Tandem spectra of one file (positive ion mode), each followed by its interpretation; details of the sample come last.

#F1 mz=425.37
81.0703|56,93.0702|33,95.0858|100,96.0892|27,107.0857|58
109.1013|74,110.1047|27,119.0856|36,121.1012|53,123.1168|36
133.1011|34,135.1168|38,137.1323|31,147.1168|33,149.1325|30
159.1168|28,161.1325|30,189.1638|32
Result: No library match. No formula scored well. Small ions: 137.1323 C10H17+, 119.0856 C9H11+, 109.1013 C8H13+, 107.0857 C8H11+, 95.0858 C7H11+, 93.0702 C7H9+, 81.0703 C6H9+. Observed at 352 s.

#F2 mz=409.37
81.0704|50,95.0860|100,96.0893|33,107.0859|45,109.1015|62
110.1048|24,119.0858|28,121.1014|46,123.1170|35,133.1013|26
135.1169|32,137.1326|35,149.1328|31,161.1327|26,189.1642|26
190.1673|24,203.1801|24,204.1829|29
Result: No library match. No formula scored well. Small ions: 137.1326 C10H17+, 119.0858 C9H11+, 109.1015 C8H13+, 107.0859 C8H11+, 95.0860 C7H11+, 81.0704 C6H9+. Observed at 426 s.

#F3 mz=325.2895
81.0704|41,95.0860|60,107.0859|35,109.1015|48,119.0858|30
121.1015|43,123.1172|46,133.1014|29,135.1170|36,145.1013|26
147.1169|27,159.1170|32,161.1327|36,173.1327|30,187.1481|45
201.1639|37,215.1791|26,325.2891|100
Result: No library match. No formula scored well. Small ions: 119.0858 C9H11+, 109.1015 C8H13+, 107.0859 C8H11+, 95.0860 C7H11+, 81.0704 C6H9+. Observed at 359 s.

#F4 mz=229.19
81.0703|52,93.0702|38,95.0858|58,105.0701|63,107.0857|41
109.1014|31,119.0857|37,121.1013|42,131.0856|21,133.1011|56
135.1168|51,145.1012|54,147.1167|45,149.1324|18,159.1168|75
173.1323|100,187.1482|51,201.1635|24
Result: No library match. No formula scored well. Small ions: 109.1014 C8H13+, 95.0858 C7H11+, 81.0703 C6H9+. Observed at 368 s.

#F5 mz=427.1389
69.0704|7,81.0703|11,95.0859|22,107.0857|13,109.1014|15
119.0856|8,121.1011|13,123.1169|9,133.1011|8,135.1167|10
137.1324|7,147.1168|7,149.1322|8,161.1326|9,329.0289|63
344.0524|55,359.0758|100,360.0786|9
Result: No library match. No formula scored well. Small ions: 137.1324 C10H17+, 119.0856 C9H11+, 109.1014 C8H13+, 107.0857 C8H11+, 95.0859 C7H11+, 81.0703 C6H9+, 69.0704 C5H9+. Observed at 375 s.

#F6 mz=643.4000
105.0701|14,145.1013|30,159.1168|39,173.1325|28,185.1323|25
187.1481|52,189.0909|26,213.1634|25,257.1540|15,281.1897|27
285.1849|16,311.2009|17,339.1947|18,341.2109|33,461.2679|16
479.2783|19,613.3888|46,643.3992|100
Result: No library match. No formula scored well. Small ions: 105.0701 C8H9+. Observed at 443 s.

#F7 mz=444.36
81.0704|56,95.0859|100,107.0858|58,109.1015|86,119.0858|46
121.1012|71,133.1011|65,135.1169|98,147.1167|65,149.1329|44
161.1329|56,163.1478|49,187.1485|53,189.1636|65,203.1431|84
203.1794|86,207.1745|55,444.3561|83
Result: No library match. No formula scored well. Small ions: 163.1478 C12H19+, 119.0858 C9H11+, 109.1015 C8H13+, 107.0858 C8H11+, 95.0859 C7H11+, 81.0704 C6H9+. Observed at 382 s.

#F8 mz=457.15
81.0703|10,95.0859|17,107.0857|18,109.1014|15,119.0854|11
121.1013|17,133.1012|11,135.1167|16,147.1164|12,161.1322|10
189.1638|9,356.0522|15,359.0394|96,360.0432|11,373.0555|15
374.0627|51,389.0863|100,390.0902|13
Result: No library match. No formula scored well. Small ions: 119.0854 C9H11+, 109.1014 C8H13+, 107.0857 C8H11+, 95.0859 C7H11+, 81.0703 C6H9+. Observed at 378 s.

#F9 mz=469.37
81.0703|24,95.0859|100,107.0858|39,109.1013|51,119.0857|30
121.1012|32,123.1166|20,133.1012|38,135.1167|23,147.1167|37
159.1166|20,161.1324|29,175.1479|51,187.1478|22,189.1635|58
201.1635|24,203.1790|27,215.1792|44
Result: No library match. No formula scored well. Small ions: 119.0857 C9H11+, 109.1013 C8H13+, 107.0858 C8H11+, 95.0859 C7H11+, 81.0703 C6H9+. Observed at 388 s.

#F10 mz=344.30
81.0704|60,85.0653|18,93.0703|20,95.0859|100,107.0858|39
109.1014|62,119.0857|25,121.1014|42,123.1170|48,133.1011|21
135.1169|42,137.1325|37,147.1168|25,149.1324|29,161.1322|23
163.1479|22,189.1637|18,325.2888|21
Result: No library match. No formula scored well. Small ions: 137.1325 C10H17+, 119.0857 C9H11+, 109.1014 C8H13+, 107.0858 C8H11+, 95.0859 C7H11+, 93.0703 C7H9+, 85.0653 C5H9O+, 81.0704 C6H9+. Observed at 360 s.

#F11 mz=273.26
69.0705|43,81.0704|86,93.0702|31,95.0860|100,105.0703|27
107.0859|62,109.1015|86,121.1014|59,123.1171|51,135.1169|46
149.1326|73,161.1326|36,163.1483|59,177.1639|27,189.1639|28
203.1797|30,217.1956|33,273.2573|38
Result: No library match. No formula scored well. Small ions: 109.1015 C8H13+, 107.0859 C8H11+, 105.0703 C8H9+, 95.0860 C7H11+, 93.0702 C7H9+, 81.0704 C6H9+, 69.0705 C5H9+. Observed at 455 s.

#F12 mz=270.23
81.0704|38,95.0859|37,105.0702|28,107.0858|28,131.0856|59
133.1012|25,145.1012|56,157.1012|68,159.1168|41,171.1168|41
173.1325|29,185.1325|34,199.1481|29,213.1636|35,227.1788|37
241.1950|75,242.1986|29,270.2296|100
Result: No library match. No formula scored well. Observed at 380 s.

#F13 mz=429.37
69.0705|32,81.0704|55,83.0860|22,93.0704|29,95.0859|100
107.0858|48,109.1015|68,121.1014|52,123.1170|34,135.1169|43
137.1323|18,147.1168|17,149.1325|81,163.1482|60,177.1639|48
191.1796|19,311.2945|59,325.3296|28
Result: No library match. No formula scored well. Small ions: 163.1482 C12H19+, 137.1323 C10H17+, 109.1015 C8H13+, 107.0858 C8H11+, 95.0859 C7H11+, 93.0704 C7H9+, 83.0860 C6H11+, 81.0704 C6H9+, 69.0705 C5H9+. Observed at 393 s.

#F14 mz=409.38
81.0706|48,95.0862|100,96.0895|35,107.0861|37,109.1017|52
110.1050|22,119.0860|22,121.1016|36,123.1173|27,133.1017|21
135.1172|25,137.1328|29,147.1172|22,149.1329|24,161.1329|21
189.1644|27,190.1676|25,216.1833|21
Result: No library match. No formula scored well. Small ions: 137.1328 C10H17+, 119.0860 C9H11+, 109.1017 C8H13+, 107.0861 C8H11+, 95.0862 C7H11+. Observed at 418 s.

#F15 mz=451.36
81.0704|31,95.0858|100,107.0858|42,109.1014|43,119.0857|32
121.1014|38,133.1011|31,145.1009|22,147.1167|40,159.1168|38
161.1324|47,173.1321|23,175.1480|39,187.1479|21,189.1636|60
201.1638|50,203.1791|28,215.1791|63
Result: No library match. No formula scored well. Small ions: 119.0857 C9H11+, 109.1014 C8H13+, 107.0858 C8H11+, 95.0858 C7H11+, 81.0704 C6H9+. Observed at 387 s.

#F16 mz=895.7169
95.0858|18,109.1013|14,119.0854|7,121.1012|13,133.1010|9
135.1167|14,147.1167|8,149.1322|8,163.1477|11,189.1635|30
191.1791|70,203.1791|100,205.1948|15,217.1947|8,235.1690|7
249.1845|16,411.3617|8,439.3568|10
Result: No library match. No formula scored well. Small ions: 163.1477 C12H19+, 119.0854 C9H11+, 109.1013 C8H13+, 95.0858 C7H11+. Observed at 409 s.

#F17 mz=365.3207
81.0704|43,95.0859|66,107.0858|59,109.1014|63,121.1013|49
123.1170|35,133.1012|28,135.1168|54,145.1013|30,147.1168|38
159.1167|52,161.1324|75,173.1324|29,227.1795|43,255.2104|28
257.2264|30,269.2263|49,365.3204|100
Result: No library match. No formula scored well. Small ions: 109.1014 C8H13+, 107.0858 C8H11+, 95.0859 C7H11+, 81.0704 C6H9+. Observed at 441 s.

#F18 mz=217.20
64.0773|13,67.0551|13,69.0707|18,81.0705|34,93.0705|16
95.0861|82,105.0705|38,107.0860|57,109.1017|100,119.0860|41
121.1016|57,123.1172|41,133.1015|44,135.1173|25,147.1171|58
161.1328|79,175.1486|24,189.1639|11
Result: Possibly a dimer of the ion at 109.1017. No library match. No formula scored well. Observed at 454 s.

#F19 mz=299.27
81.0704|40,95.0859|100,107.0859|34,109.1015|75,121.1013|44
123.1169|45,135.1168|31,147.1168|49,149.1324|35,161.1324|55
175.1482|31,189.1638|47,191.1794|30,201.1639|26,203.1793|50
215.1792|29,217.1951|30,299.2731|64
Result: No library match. No formula scored well. Small ions: 109.1015 C8H13+, 107.0859 C8H11+, 95.0859 C7H11+, 81.0704 C6H9+. Observed at 359 s.

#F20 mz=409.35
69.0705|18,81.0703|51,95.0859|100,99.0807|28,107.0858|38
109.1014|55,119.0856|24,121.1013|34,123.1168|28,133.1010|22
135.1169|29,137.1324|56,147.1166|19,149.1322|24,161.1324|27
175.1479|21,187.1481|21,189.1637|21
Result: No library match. No formula scored well. Small ions: 137.1324 C10H17+, 119.0856 C9H11+, 109.1014 C8H13+, 107.0858 C8H11+, 99.0807 C6H11O+, 95.0859 C7H11+, 81.0703 C6H9+, 69.0705 C5H9+. Observed at 436 s.

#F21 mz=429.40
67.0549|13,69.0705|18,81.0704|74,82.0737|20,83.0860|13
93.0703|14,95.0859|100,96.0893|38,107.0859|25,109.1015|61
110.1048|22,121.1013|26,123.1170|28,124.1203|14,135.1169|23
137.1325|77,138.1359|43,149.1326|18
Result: Tentative composition C30H51O+. The selected precursor is its M+2 isotope peak. Observed at 462 s.

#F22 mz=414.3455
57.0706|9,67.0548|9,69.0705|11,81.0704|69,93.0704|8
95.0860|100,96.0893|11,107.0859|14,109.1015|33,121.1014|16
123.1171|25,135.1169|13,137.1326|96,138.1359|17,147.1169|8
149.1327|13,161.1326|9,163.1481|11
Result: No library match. No formula scored well. Small ions: 163.1481 C12H19+, 137.1326 C10H17+, 109.1015 C8H13+, 107.0859 C8H11+, 95.0860 C7H11+, 93.0704 C7H9+, 81.0704 C6H9+, 69.0705 C5H9+, 67.0548 C5H7+. Observed at 422 s.

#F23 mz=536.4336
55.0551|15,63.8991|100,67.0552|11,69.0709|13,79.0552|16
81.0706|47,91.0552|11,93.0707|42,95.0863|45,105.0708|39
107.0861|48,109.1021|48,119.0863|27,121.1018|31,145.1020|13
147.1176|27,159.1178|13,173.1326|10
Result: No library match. No formula scored well. Small ions: 107.0861 C8H11+. Observed at 417 s.

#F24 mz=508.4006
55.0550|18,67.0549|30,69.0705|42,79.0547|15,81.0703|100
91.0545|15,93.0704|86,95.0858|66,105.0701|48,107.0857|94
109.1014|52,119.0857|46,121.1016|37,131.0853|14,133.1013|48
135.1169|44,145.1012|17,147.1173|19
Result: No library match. No formula scored well. Small ions: 131.0853 C10H11+, 119.0857 C9H11+, 109.1014 C8H13+, 107.0857 C8H11+, 105.0701 C8H9+, 95.0858 C7H11+, 93.0704 C7H9+, 91.0545 C7H7+, 81.0703 C6H9+, 79.0547 C6H7+, 69.0705 C5H9+, 67.0549 C5H7+. Observed at 412 s.

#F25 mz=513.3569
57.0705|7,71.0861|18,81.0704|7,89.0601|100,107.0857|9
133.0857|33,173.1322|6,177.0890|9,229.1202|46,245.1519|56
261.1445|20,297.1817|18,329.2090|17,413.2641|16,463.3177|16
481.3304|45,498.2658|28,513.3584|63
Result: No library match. No formula scored well. Small ions: 107.0857 C8H11+, 89.0601 C4H9O2+, 81.0704 C6H9+, 71.0861 C5H11+, 57.0705 C4H9+. Observed at 405 s.

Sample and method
Species: Euphorbiaceae
MS platform: Q-Exactive Plus
Preparation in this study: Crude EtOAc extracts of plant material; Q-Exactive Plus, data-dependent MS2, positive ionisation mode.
Setting: New Caledonia
Material: plant crude extract
Method: Q-Exactive Plus, ddMS2, positive mode
Extract: ethyl acetate
Title: New Caledonian Euphorbiaceae part1
Accession: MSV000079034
